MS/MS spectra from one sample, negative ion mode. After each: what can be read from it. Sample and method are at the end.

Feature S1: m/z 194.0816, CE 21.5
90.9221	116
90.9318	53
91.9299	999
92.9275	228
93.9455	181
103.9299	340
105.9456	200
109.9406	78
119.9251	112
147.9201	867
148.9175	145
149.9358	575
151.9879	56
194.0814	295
Likely inorganic or metal-containing ion. The spectrum may be mixed. Eluted at 14.5 min.

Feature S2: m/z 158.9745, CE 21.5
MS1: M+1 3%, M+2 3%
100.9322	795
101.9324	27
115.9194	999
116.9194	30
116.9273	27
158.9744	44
Likely inorganic or metal-containing ion. Eluted at 14.5 min.

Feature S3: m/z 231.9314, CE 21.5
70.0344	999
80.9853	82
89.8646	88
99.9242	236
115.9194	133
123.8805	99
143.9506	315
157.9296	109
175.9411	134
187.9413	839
Likely inorganic or metal-containing ion. Eluted at 14.5 min.

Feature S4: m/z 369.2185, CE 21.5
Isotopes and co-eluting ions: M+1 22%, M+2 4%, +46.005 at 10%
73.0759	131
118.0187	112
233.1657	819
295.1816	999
Tentative composition C22H29N2O3-. A better scan would help confirm this. Eluted at 14.5 min.
Fragment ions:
- 295.1816 C19H23N2O- loss of C3H6O2
- 233.1657 C14H21N2O- loss of C8H8O2

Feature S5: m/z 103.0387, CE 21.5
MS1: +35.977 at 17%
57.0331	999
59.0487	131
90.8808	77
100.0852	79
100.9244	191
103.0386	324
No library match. No formula scored well. Mass differences fit CO2 to 59.0487, CH2O2 to 57.0331. Eluted at 14.5 min.

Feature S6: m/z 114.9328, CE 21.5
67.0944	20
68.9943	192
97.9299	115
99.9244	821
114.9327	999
Likely inorganic or metal-containing ion. A better scan would help confirm this. Eluted at 14.6 min.

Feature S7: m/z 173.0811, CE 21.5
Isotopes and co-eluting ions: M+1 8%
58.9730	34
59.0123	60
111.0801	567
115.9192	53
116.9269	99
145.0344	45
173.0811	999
Likely inorganic or metal-containing ion. A better scan would help confirm this. Eluted at 14.6 min.

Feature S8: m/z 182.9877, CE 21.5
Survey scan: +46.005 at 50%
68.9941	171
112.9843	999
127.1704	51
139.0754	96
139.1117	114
Likely inorganic or metal-containing ion. A better scan would help confirm this. Eluted at 14.6 min.

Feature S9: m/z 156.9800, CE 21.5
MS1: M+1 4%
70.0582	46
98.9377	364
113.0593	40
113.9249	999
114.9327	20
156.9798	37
Likely inorganic or metal-containing ion. Eluted at 14.6 min.

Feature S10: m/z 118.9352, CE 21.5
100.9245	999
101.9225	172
Likely inorganic or metal-containing ion. A better scan would help confirm this. The spectrum may be mixed. Eluted at 14.6 min.

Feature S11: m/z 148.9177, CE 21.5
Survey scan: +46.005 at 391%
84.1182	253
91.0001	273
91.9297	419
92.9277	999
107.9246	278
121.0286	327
Likely inorganic or metal-containing ion. Eluted at 14.6 min.

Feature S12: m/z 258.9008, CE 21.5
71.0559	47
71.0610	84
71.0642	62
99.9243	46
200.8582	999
Likely inorganic or metal-containing ion. A better scan would help confirm this. Eluted at 14.6 min.

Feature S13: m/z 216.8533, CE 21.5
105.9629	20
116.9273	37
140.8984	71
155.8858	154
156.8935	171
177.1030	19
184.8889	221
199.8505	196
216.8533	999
Likely inorganic or metal-containing ion. Eluted at 14.6 min.

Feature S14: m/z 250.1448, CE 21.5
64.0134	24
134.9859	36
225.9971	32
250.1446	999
Likely inorganic or metal-containing ion. A better scan would help confirm this. Eluted at 14.6 min.

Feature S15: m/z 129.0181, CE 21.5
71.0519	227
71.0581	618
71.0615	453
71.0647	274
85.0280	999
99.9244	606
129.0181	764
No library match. No formula scored well. Mass differences fit CO2 to 85.0280. The spectrum may be mixed. Eluted at 14.6 min.

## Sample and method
Source: Solanum lycopersicum
MS platform: Thermo Q Exactive Plus Orbitrap
This injection: method: C30 reversed phase, negative mode; material: roots; extract: isopropanol/chloroform/methanol lipid extraction; treatment: control (no waterlogging); strain: Moneymaker; chromatography: Reversed phase; Thermo Accucore C30 (150 x 2.1mm,2.6um)
Study: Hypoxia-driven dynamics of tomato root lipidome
